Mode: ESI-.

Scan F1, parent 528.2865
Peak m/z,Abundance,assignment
224.0676,5,
253.2166,100,C16H29O2-
254.2196,16,
255.2294,4,C16H31O2-
Interpretation: A weak lead: LPC 16:1, C24H48NO7P, [M+Cl]-. (p = 0.64). RT 498 s. CE 39.8.

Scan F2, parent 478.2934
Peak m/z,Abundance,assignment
152.9959,5,
168.0403,9,
224.0677,16,C7H15NO5P-
253.2157,100,C16H29O2-
254.2201,28,
255.2295,6,C16H31O2-
Interpretation: Likely formula C23H46NO7P ([M-H]-, ion C23H45NO7P-). Likely class: Glycerophospholipids. This scan alone may not settle the call. (p = 0.73). RT 498 s. CE 35.8.
Structure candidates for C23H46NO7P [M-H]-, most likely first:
  10% CCCCCCC=CCCCCCCCC(=O)OCC(O)COP(=O)(O)OCCN(C)C (in silico)
  90% not listed

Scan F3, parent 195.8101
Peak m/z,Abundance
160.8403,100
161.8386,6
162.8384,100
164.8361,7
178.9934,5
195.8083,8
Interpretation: Likely inorganic or metal-containing ion. (p = 0.80). RT 420 s. CE 13.2.

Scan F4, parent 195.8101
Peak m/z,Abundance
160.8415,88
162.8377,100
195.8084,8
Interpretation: Likely inorganic or metal-containing ion. (p = 0.80). RT 462 s. CE 13.2.

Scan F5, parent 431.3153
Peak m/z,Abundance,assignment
129.0921,11,
162.8371,6,
281.0104,4,
331.1699,9,
331.2260,100,C21H31O3- loss of C6H12O
332.2069,7,
332.2315,31,
333.2350,9,
431.3201,12,
Interpretation: Tentative composition C27H43O4-. This scan alone may not settle the call. (p = 0.80). RT 502 s. CE 32.

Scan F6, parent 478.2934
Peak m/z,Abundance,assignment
152.9944,5,C3H6O5P-
168.0407,7,
224.0671,13,C7H15NO5P-
253.2159,100,C16H29O2-
254.2163,19,
255.2318,96,C16H31O2-
256.2328,14,
Interpretation: Likely formula C23H46NO7P ([M-H]-, ion C23H45NO7P-). Likely class: Glycerophospholipids. (p = 0.79). RT 507 s. CE 35.8.
Structure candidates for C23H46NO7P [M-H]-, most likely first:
  10% CCCCCCC=CCCCCCCCC(=O)OCC(O)COP(=O)(O)OCCN(C)C (in silico)
  90% not listed

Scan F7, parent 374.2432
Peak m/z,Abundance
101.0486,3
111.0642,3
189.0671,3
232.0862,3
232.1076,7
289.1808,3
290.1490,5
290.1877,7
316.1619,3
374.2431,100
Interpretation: Tentative composition C21H32N3O3-. Another ion of the same compound would help confirm this. RT 361 s. CE 27.

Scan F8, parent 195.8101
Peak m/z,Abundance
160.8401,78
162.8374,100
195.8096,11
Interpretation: Likely inorganic or metal-containing ion. (p = 0.80). RT 363 s. CE 13.2.

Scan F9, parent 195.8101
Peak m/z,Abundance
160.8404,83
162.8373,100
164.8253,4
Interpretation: Likely inorganic or metal-containing ion. (p = 0.80). RT 494 s. CE 13.2.

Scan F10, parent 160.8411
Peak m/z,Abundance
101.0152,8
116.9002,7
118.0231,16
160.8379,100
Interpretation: Likely inorganic or metal-containing ion. This scan alone may not settle the call. (p = 0.73). RT 342 s. CE 10.4.

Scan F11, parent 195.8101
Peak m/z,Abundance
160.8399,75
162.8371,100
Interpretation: Likely inorganic or metal-containing ion. (p = 0.80). RT 483 s. CE 13.2.

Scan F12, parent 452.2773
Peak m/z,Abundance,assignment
168.0382,5,
224.0667,6,C7H15NO5P-
227.2001,100,C14H27O2-
228.1983,10,
Interpretation: Likely the lipid LPC 13:0 (C21H44NO7P, [M-H]-). This scan alone may not settle the call. (p = 0.73). RT 483 s. CE 34.

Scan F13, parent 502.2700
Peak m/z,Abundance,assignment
224.0677,8,
227.2002,100,C14H27O2-
228.2033,14,
Interpretation: Likely the lipid LPC 14:0 (C22H46NO7P, [M+Cl]-). (p = 0.80). RT 483 s. CE 38.

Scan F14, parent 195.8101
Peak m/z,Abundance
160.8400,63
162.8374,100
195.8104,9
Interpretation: Likely inorganic or metal-containing ion. (p = 0.80). RT 374 s. CE 13.2.

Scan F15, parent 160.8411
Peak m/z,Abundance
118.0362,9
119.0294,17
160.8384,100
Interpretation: Likely inorganic or metal-containing ion. This scan alone may not settle the call. (p = 0.78). RT 330 s. CE 10.4.

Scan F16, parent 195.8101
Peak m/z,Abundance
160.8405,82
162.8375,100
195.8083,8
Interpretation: Likely inorganic or metal-containing ion. (p = 0.80). RT 452 s. CE 13.2.

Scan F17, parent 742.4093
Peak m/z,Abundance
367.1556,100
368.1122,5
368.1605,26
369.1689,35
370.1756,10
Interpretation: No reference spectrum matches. Ranked ion formulas (unconfirmed): C34H65NO14P- (100% of fragment height). Assuming C34H65NO14P-: main product ions: 370.1756 C18H29NO5P-, 369.1689 C22H25O5-, 368.1122 C20H18NO6-. RT 359 s. CE 57.

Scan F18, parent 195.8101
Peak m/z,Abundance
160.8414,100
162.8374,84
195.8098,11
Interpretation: Likely inorganic or metal-containing ion. (p = 0.80). RT 353 s. CE 13.2.

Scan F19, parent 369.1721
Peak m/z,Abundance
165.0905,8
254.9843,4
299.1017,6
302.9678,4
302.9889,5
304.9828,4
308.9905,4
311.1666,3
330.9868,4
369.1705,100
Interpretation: Tentative composition C19H29O5S-. Another ion of the same compound would help confirm this. RT 495 s. CE 27.

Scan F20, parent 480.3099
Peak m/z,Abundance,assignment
224.0659,6,
255.2315,100,C16H31O2-
256.2329,18,
Interpretation: Likely formula C23H48NO7P ([M-H]-, ion C23H47NO7P-). Likely class: Glycerophospholipids. (p = 0.97). RT 507 s. CE 36.
Structure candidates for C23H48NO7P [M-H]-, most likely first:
  30% CCCCCCCCCCCCCCCC(=O)OCC(O)COP(=O)(O)OCCN(C)C
  70% not listed

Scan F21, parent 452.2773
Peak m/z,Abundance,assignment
224.0680,5,C7H15NO5P-
227.2004,100,C14H27O2-
228.2018,11,
290.9898,5,
Interpretation: Likely the lipid LPC 13:0 (C21H44NO7P, [M-H]-). This scan alone may not settle the call. (p = 0.75). RT 494 s. CE 34.

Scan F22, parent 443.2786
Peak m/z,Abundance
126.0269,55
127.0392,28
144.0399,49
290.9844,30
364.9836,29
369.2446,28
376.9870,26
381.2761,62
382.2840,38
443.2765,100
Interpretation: Tentative composition C27H39O5-. This scan alone may not settle the call. Much of the strong signal is not assigned to this ion. RT 481 s. CE 33.

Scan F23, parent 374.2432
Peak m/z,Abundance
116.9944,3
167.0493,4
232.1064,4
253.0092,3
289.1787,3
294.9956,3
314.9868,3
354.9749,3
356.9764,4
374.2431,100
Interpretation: Tentative composition C21H32N3O3-. Another ion of the same compound would help confirm this. RT 372 s. CE 27.

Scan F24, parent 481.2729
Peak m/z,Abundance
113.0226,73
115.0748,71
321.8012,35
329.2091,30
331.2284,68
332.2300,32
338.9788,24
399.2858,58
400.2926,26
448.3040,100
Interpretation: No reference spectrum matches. No confident formula. RT 456 s. CE 36.

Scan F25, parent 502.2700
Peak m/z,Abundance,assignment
168.0419,4,
224.0664,9,
227.2007,100,C14H27O2-
228.2023,14,
279.2313,4,
Interpretation: Likely the lipid LPC 14:0 (C22H46NO7P, [M+Cl]-). (p = 0.80). RT 494 s. CE 38.

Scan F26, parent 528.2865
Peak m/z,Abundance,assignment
168.0409,7,C4H11NO4P-
224.0676,7,
253.2156,100,C16H29O2-
254.2195,21,
Interpretation: A weak lead: LPC 16:1, C24H48NO7P, [M+Cl]-. (p = 0.63). RT 487 s. CE 39.8.

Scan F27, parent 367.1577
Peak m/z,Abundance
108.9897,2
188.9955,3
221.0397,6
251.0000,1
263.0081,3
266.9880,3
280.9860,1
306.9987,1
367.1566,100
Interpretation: Tentative composition C19H27O5S-. This scan alone may not settle the call. RT 363 s. CE 27.

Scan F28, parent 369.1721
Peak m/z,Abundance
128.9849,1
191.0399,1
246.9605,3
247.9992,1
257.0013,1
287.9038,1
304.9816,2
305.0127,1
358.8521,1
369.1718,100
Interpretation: Tentative composition C19H29O5S-. RT 367 s. CE 27.

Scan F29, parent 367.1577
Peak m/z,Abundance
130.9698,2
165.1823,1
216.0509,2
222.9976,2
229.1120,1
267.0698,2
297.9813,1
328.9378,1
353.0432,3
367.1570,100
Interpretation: Tentative composition C19H27O5S-. This scan alone may not settle the call. RT 373 s. CE 27.

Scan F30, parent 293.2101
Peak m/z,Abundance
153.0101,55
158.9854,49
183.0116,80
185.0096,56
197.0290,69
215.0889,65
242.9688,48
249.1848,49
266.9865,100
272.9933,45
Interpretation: Tentative composition C18H29O3-. Much of the strong signal is not assigned to this ion. RT 476 s. CE 21.

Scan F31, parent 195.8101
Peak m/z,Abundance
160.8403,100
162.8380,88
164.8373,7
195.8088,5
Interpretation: Likely inorganic or metal-containing ion. (p = 0.80). RT 396 s. CE 13.2.

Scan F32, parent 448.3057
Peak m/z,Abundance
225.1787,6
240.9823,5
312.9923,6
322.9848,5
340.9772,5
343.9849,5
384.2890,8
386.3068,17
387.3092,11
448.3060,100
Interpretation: Tentative composition C26H42NO5-. This scan alone may not settle the call. RT 449 s. CE 33.4.

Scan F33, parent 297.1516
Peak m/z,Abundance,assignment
154.9937,3,
169.0128,3,
183.0107,59,C8H7O3S- loss of C8H18
184.0134,20,
185.0005,3,
197.0252,3,C9H9O3S- loss of C7H16
198.0327,4,
277.9941,2,
278.9874,4,
297.1526,100,C16H25O3S- (precursor)
Interpretation: Likely formula C16H26O3S ([M-H]-, ion C16H25O3S-). This scan alone may not settle the call. (p = 0.86). RT 503 s. CE 21.
Structure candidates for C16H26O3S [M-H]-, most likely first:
  30% 4-decylbenzenesulfonic acid, CCCCCCCCCCc1ccc(S(=O)(=O)O)cc1
  70% not listed

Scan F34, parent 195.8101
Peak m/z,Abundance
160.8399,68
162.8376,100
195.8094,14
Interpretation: Likely inorganic or metal-containing ion. (p = 0.80). RT 429 s. CE 13.2.

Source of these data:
Organism or sample type: Homo sapiens
Instrument: Agilent 6550 QTOF
Clinical group: unexplained infertility
Method: RPLC negative mode
Material: follicular fluid
Run details: fertility status: UI; sample source: Follicular fluid
Project: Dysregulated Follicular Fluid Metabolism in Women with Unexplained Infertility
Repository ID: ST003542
